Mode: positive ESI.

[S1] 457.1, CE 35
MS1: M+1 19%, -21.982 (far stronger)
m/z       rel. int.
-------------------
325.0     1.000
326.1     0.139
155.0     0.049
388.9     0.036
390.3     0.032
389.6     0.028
Tentative composition C20H18NaO11+. Another ion of the same compound would help confirm this. tR 39.9 min.

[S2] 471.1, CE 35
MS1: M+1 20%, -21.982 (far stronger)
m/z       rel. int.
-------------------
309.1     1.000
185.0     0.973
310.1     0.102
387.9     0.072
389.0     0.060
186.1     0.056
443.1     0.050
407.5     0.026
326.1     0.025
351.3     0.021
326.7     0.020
Ion formula C21H20NaO11+; adduct and structure open. Another ion of the same compound would help confirm this. tR 39.6 min.

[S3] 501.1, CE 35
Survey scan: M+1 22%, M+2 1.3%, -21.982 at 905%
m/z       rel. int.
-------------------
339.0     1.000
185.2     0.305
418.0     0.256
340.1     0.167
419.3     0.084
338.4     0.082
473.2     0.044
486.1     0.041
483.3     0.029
Tentative composition C22H22NaO12+. Another ion of the same compound would help confirm this. tR 39.4 min.

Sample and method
Source given for the study: Lotus japonicus
Acquired on: LTQ-FT (Thermo Fisher Scientific)
Sample metadata: ecotype: B-129; organism: Lotus japonicus; tissue: flower
Dataset: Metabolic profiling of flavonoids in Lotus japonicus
